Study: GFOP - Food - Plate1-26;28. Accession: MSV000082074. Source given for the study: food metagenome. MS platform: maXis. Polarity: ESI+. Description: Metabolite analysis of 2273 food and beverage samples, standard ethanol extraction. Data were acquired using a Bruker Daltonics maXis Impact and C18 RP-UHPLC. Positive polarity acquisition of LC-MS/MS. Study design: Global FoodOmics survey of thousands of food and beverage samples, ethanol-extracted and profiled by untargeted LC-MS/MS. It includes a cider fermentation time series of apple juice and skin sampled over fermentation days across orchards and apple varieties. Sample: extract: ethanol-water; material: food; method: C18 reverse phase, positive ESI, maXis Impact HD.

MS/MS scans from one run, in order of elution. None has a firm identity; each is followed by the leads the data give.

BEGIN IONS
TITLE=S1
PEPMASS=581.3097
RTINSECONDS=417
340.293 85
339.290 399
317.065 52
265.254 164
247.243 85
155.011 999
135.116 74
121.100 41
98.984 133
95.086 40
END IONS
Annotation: A weak lead: LPI 18:1, C27H51O12P, [M+H-H2O]+.
Peak formulas, by exact mass: m/z 339.290 C21H39O3+; m/z 265.254 C18H33O+; m/z 155.011 C3H8O5P+; m/z 135.116 C10H15+; m/z 98.984 H4O4P+; m/z 95.086 C7H11+

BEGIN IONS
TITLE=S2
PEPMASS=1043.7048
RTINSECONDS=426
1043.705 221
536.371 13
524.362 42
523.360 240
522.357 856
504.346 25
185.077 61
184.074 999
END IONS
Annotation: Ion formula C52H105N2O14P2+; adduct and structure open.

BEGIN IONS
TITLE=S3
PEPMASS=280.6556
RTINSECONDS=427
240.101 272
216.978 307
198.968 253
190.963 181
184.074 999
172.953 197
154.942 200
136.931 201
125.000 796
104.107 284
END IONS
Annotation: Likely inorganic or metal-containing ion. A better scan would help confirm this.

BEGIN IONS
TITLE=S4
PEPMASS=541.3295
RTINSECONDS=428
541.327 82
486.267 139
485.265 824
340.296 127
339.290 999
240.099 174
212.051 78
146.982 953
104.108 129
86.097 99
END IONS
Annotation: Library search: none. No confident formula. Neutral losses: C4H8 to 485.265. Low-mass fragments fit 86.097 C5H12N+.

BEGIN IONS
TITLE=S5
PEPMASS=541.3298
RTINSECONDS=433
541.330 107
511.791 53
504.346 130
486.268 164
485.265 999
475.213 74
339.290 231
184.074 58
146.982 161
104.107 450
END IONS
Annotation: Best ion formula, uncertain: C29H50O7P+. Another ion of the same compound would help confirm this.

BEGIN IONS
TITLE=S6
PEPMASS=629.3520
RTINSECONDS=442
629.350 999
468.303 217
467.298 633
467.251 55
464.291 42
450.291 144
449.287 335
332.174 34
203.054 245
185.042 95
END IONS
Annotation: [M+Na]+ of C30H54O12; a weak lead is CCCCCCCCC=CCCCCCCCC(=O)OCC1OC(OC2(CO)OC(CO)C(O)C2O)C(O)C(O)C1O or something close to it.
Peak formulas, by exact mass: m/z 629.350 precursor; m/z 467.298 C24H44NaO7+ (loss of C6H10O5); m/z 467.251 C21H39O11+ (loss of C9H15NaO); m/z 449.287 C24H42NaO6+ (loss of C6H12O6); m/z 203.054 C8H11O6+; m/z 185.042 C6H10NaO5+
Structure candidates for C30H54O12 [M+Na]+, most likely first: CCCCCCCCC=CCCCCCCCC(=O)OCC1OC(CO)(OC2OC(CO)C(O)C(O)C2O)C(O)C1O: 12%; CCCCCCCCC=CCCCCCCCC(=O)OCC1OC(OC2OC(CO)C(O)C(O)C2O)C(O)C(O)C1O: 6%; CCCCCCCCC=CCCCCCCCC(=O)OC1C(O)C(CO)OC1(CO)OC1OC(CO)C(O)C(O)C1O: 6%; CCCCCCCCC=CCCCCCCCC(=O)OCC1OC(OC2(CO)OC(CO)C(O)C2O)C(O)C(O)C1O: 6%; CCCCCCCCC=CCCCCCCCC(=O)OCC1(OC2OC(CO)C(O)C(O)C2O)OC(CO)C(O)C1O: 4%; something else: 66%

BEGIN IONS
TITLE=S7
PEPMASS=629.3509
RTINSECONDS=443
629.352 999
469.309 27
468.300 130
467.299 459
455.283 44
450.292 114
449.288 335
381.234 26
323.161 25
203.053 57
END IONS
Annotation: C30H54NaO12+; most likely C30H54O12 as [M+Na]+. No structure assigned.
Peak formulas, by exact mass: m/z 629.352 precursor; m/z 467.299 C24H44NaO7+ (loss of C6H10O5); m/z 449.288 C24H42NaO6+ (loss of C6H12O6); m/z 203.053 C6H12NaO6+
Structure candidates for C30H54O12 [M+Na]+, most likely first: CCCCCCCCC=CCCCCCCCC(=O)OCC1OC(CO)(OC2OC(CO)C(O)C(O)C2O)C(O)C1O: 8%; CCCCCCCCC=CCCCCCCCC(=O)OC1C(O)C(CO)OC1(CO)OC1OC(CO)C(O)C(O)C1O: 7%; CCCCCCCCC=CCCCCCCCC(=O)OCC1OC(OC2OC(CO)C(O)C(O)C2O)C(O)C(O)C1O: 6%; CCCCCCCCC=CCCCCCCCC(=O)OCC1(OC2OC(CO)C(O)C(O)C2O)OC(CO)C(O)C1O: 3%; something else: 76%

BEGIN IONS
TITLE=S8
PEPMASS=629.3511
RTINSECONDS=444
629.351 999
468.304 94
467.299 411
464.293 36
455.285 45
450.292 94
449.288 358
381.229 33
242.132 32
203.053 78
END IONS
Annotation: C30H54NaO12+; most likely C30H54O12 as [M+Na]+. No structure assigned.
Peak formulas, by exact mass: m/z 629.351 precursor; m/z 467.299 C24H44NaO7+ (loss of C6H10O5); m/z 455.285 C21H43O10+ (loss of C9H11NaO2); m/z 449.288 C24H42NaO6+ (loss of C6H12O6); m/z 203.053 C6H12NaO6+
Structure candidates for C30H54O12 [M+Na]+, most likely first: CCCCCCCCC=CCCCCCCCC(=O)OCC1OC(CO)(OC2OC(CO)C(O)C(O)C2O)C(O)C1O: 8%; CCCCCCCCC=CCCCCCCCC(=O)OC1C(O)C(CO)OC1(CO)OC1OC(CO)C(O)C(O)C1O: 7%; CCCCCCCCC=CCCCCCCCC(=O)OCC1OC(OC2OC(CO)C(O)C(O)C2O)C(O)C(O)C1O: 6%; CCCCCCCCC=CCCCCCCCC(=O)OCC1(OC2OC(CO)C(O)C(O)C2O)OC(CO)C(O)C1O: 3%; something else: 76%

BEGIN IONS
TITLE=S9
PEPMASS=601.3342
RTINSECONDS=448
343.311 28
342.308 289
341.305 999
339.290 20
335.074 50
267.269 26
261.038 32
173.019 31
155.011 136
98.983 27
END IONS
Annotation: Likely the lipid LPI 18:0 (C27H53O12P, [M+H]+).
Peak formulas, by exact mass: m/z 341.305 C21H41O3+; m/z 335.074 C9H20O11P+; m/z 155.011 C3H8O5P+

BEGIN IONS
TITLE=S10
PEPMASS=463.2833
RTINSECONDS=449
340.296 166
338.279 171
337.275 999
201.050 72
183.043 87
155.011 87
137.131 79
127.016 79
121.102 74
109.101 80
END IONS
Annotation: [M+H]+ of C23H43O7P; a weak lead is CCCCCC=CCC=CCCCCCCCC(=O)OCC(O)COP(=O)(O)OCC or something close to it. Class: Glycerophospholipids.
Peak formulas, by exact mass: m/z 337.275 C21H37O3+ (loss of C2H7O4P); m/z 183.043 C5H12O5P+; m/z 155.011 C3H8O5P+; m/z 127.016 C2H8O4P+; m/z 121.102 C9H13+; m/z 109.101 C8H13+
Structure candidates for C23H43O7P [M+H]+, most likely first: CCCCCC=CCC=CCCCCCCCC(=O)OCC(O)COP(=O)(O)OCC: 41%; CCCCCC=CCC=CCCCCCCCC(=O)OC(CO)COP(=O)(O)OCC (in silico): 5%; something else: 54%

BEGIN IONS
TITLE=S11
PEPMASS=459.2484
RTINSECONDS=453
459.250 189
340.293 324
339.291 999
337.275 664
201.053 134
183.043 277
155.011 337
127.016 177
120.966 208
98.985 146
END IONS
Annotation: Ion formula C21H41NaO7P+; adduct and structure open.

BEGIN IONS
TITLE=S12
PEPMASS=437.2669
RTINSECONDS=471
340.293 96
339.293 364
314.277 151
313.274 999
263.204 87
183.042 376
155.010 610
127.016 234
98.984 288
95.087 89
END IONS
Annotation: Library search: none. No confident formula.

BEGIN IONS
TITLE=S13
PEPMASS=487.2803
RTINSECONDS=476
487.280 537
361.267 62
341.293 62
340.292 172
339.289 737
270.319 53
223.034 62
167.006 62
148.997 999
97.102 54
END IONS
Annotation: C23H45NaO7P+; most likely C23H45O7P as [M+Na]+. No structure assigned. A better scan would help confirm this.
Peak formulas, by exact mass: m/z 487.280 precursor; m/z 339.289 C21H39O3+ (loss of C2H6NaO4P); m/z 223.034 C5H13NaO6P+; m/z 148.997 C2H7NaO4P+
Structure candidates for C23H45O7P [M+Na]+, most likely first: CCCCCCCCC=CCCCCCCCC(=O)OCC(O)COP(=O)(O)OCC: 30%; CCCCCCCCC=CCCCCCCCC(=O)OCC(O)COP(=O)(OC)OC: 18%; something else: 52%

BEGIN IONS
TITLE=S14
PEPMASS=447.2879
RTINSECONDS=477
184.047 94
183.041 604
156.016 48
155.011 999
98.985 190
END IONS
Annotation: A weak lead: LPA 20:1, C23H45O7P, [M+H-H2O]+. Another ion of the same compound would help confirm this.
Peak formulas, by exact mass: m/z 183.041 C5H12O5P+; m/z 155.011 C3H8O5P+; m/z 98.985 H4O4P+

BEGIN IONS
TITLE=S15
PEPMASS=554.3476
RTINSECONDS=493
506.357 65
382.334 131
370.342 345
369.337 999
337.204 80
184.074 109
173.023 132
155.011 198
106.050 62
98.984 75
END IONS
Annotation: Likely the lipid LPS 20:0 (C26H52NO9P, [M+H]+).
Peak formulas, by exact mass: m/z 369.337 C23H45O3+ (loss of C3H8NO6P); m/z 184.074 C5H15NO4P+; m/z 155.011 C3H8O5P+; m/z 106.050 C3H8NO3+; m/z 98.984 H4O4P+

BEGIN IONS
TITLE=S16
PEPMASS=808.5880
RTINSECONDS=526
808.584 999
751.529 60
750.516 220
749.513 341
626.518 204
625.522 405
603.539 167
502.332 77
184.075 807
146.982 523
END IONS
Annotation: Best ion formula, uncertain: C44H84NNaO8P+. Another ion of the same compound would help confirm this.
Peak formulas, by exact mass: m/z 808.584 precursor; m/z 750.516 C41H76NaO8P+•; m/z 749.513 C41H75NaO8P+ (loss of C3H9N); m/z 625.522 C41H69O4+ (loss of C3H15NNaO4P); m/z 603.539 C42H69NO+•; m/z 184.075 C5H15NO4P+; m/z 146.982 C2H5NaO4P+

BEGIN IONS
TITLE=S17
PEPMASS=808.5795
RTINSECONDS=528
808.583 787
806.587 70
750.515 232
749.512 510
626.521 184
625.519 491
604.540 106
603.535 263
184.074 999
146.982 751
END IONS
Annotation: A weak lead: PC 38:6, C46H80NO8P, [M+H]+. What was isolated is the M+2 isotope of that ion.

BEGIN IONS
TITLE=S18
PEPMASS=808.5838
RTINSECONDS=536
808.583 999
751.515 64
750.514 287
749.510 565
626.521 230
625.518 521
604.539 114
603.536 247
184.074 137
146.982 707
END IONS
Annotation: C44H84NNaO8P+; most likely C44H84NO8P as [M+Na]+. No structure assigned.
Peak formulas, by exact mass: m/z 808.583 precursor; m/z 749.510 C41H75NaO8P+ (loss of C3H9N); m/z 603.536 C39H71O4+; m/z 146.982 C2H5NaO4P+

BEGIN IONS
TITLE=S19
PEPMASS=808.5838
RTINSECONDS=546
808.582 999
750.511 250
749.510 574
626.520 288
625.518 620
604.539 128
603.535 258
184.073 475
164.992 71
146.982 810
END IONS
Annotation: Ion formula C44H84NNaO8P+; adduct and structure open.
Peak formulas, by exact mass: m/z 808.582 precursor; m/z 749.510 C41H75NaO8P+ (loss of C3H9N); m/z 164.992 C2H7NaO5P+; m/z 146.982 C2H5NaO4P+

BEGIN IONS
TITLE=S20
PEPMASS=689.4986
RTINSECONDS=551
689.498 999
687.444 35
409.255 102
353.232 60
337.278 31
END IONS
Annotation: Best ion formula, uncertain: C39H70NaO8+. A better scan would help confirm this.

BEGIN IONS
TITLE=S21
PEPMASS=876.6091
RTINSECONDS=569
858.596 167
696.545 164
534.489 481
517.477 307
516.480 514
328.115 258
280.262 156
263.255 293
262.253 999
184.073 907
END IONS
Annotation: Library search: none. No confident formula. Neutral losses: H2O to 858.596, C6H12O6 to 696.545.

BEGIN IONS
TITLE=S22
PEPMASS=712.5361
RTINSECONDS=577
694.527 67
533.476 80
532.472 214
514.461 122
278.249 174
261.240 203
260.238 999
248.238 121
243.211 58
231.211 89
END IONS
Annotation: A weak lead: HexCer 34:3;O3, C40H73NO9, [M+H]+.
Peak formulas, by exact mass: m/z 694.527 C40H72NO8+ (loss of H2O); m/z 532.472 C34H62NO3+ (loss of C6H12O6); m/z 514.461 C34H60NO2+ (loss of C6H14O7); m/z 278.249 C18H32NO+; m/z 260.238 C18H30N+; m/z 248.238 C17H30N+; m/z 243.211 C18H27+; m/z 231.211 C17H27+

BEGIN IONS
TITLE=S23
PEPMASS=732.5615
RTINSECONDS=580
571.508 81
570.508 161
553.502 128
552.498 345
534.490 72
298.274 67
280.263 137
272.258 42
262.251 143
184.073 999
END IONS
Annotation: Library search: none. No confident formula. Neutral losses: C6H10O5 to 570.508, C6H12O6 to 552.498.

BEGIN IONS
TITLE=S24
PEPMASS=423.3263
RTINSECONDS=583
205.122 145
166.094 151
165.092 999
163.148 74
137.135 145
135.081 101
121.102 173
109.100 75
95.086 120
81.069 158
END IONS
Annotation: Ion formula C29H43O2+; adduct and structure open. Class: Prenol lipids. A better scan would help confirm this.
Peak formulas, by exact mass: m/z 205.122 C13H17O2+; m/z 165.092 C10H13O2+; m/z 163.148 C12H19+; m/z 135.081 C9H11O+; m/z 121.102 C9H13+; m/z 95.086 C7H11+; m/z 81.069 C6H9+
Structure candidates, most likely first: CC(C)=CCCC(C)=CC=CC(C)=CCCC1(C)CCc2c(C)c(O)c(C)c(C)c2O1 as [M+H]+: 20%; Vatiquinone, CC(C)=CCCC(C)=CCCC(C)=CCCC(C)(O)CCC1=C(C)C(=O)C(C)=C(C)C1=O as [M+H-H2O]+: 19%; something else: 61%

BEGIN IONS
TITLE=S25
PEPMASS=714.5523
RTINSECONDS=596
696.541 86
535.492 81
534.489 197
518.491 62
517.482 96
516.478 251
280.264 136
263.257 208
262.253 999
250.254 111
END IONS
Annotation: A weak lead: HexCer 34:2;O3, C40H75NO9, [M+H]+.
Peak formulas, by exact mass: m/z 696.541 C40H74NO8+ (loss of H2O); m/z 534.489 C34H64NO3+ (loss of C6H12O6); m/z 516.478 C34H62NO2+ (loss of C6H14O7); m/z 280.264 C18H34NO+; m/z 262.253 C18H32N+; m/z 250.254 C17H32N+

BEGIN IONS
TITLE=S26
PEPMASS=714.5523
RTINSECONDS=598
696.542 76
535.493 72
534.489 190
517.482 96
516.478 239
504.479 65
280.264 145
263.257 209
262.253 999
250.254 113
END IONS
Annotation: A weak lead: HexCer 34:2;O3, C40H75NO9, [M+H]+.
Peak formulas, by exact mass: m/z 696.542 C40H74NO8+ (loss of H2O); m/z 534.489 C34H64NO3+ (loss of C6H12O6); m/z 516.478 C34H62NO2+ (loss of C6H14O7); m/z 504.479 C33H62NO2+; m/z 280.264 C18H34NO+; m/z 262.253 C18H32N+; m/z 250.254 C17H32N+

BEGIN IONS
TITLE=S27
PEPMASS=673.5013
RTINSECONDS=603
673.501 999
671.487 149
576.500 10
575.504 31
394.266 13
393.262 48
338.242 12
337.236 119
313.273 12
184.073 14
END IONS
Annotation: Best ion formula, uncertain: C39H70NaO7+.
Peak formulas, by exact mass: m/z 673.501 precursor; m/z 393.262 C21H38NaO5+; m/z 337.236 C18H34NaO4+; m/z 313.273 C19H37O3+

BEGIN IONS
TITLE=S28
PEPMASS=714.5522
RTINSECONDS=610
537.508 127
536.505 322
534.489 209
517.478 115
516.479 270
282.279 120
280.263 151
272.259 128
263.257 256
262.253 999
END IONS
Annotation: A weak lead: HexCer 34:2;O3, C40H75NO9, [M+H]+.
Peak formulas, by exact mass: m/z 536.505 C34H66NO3+ (loss of C6H10O6); m/z 534.489 C34H64NO3+ (loss of C6H12O6); m/z 517.478 C38H61+ (loss of C2H15NO9); m/z 516.479 C34H62NO2+ (loss of C6H14O7); m/z 282.279 C18H36NO+; m/z 280.263 C18H34NO+; m/z 272.259 C16H34NO2+; m/z 262.253 C18H32N+

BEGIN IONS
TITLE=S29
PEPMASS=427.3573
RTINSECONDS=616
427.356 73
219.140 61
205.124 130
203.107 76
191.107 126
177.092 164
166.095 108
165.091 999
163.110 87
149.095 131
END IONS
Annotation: Best ion formula, uncertain: C29H47O2+. The call may need more than this one scan.
Peak formulas, by exact mass: m/z 427.356 precursor; m/z 203.107 C13H15O2+; m/z 191.107 C12H15O2+; m/z 177.092 C11H13O2+; m/z 165.091 C10H13O2+
Structure candidates for C29H46O2 [M+H]+, most likely first: Stigmast-4-ene-3,6-dione, CCC(CCC(C)C1CCC2C3CC(=O)C4=CC(=O)CCC4(C)C3CCC12C)C(C)C: 21%; CCC(CCC(C)C1CCC2(C)C1CCC1C2CC(=O)C2=CC(=O)CCC21C)C(C)C: 3%; something else: 76%

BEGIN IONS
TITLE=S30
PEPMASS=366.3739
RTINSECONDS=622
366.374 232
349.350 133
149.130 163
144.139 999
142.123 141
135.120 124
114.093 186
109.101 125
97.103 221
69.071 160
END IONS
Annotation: C24H48NO+; most likely C24H47NO as [M+H]+. No structure assigned. A better scan would help confirm this.
Peak formulas, by exact mass: m/z 366.374 precursor; m/z 144.139 C8H18NO+; m/z 142.123 C8H16NO+; m/z 109.101 C8H13+

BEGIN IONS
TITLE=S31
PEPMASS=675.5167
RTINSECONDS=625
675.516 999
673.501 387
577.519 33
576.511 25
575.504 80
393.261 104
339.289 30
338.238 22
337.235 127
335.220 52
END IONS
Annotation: Ion formula C39H72NaO7+; adduct and structure open.

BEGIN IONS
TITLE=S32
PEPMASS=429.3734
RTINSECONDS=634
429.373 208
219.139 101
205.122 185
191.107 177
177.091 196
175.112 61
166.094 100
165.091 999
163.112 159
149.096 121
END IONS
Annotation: C29H49O2+; most likely C29H48O2 as [M+H]+. No structure assigned.
Peak formulas, by exact mass: m/z 429.373 precursor; m/z 219.139 C14H19O2+; m/z 205.122 C13H17O2+; m/z 191.107 C12H15O2+; m/z 177.091 C11H13O2+; m/z 175.112 C12H15O+; m/z 165.091 C10H13O2+; m/z 163.112 C11H15O+; m/z 149.096 C10H13O+
Structure candidates for C29H48O2 [M+H]+, most likely first: C=C(C)CCCC(C)CCCC(C)CCCC1(C)CCc2c(C)c(O)c(C)c(C)c2O1: 30%; C=C(C)C(CCC(C)CCCC(C)C)CCC1(C)CCc2c(C)c(O)c(C)c(C)c2O1: 3%; something else: 67%

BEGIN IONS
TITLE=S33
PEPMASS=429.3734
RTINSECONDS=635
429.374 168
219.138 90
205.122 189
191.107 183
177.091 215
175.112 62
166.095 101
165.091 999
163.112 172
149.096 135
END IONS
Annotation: C29H49O2+; most likely C29H48O2 as [M+H]+. No structure assigned.
Peak formulas, by exact mass: m/z 429.374 precursor; m/z 219.138 C14H19O2+; m/z 205.122 C13H17O2+; m/z 191.107 C12H15O2+; m/z 177.091 C11H13O2+; m/z 175.112 C12H15O+; m/z 165.091 C10H13O2+; m/z 163.112 C11H15O+; m/z 149.096 C10H13O+
Structure candidates for C29H48O2 [M+H]+, most likely first: C=C(C)CCCC(C)CCCC(C)CCCC1(C)CCc2c(C)c(O)c(C)c(C)c2O1: 30%; C=C(C)C(CCC(C)CCCC(C)C)CCC1(C)CCc2c(C)c(O)c(C)c(C)c2O1: 3%; something else: 67%

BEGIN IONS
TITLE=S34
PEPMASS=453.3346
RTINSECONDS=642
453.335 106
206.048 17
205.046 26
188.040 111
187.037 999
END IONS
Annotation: Best ion formula, uncertain: C28H46NaO3+.
Peak formulas, by exact mass: m/z 453.335 precursor; m/z 187.037 C9H8NaO3+
Structure candidates for C28H46O3 [M+Na]+, most likely first: Cc1c(O)cc2c(c1C=O)OC(C)(CCCC(C)CCCC(C)CCCC(C)C)CC2: 11%; Cc1cc(O)c(C=O)c2c1OC(C)(CCCC(C)CCCC(C)CCCC(C)C)CC2: 10%; CC(=O)c1c(O)ccc2c1OC(C)(CCCC(C)CCCC(C)CCCC(C)C)CC2: 6%; CC(=O)c1cc2c(cc1O)OC(C)(CCCC(C)CCCC(C)CCCC(C)C)CC2: 4%; something else: 69%
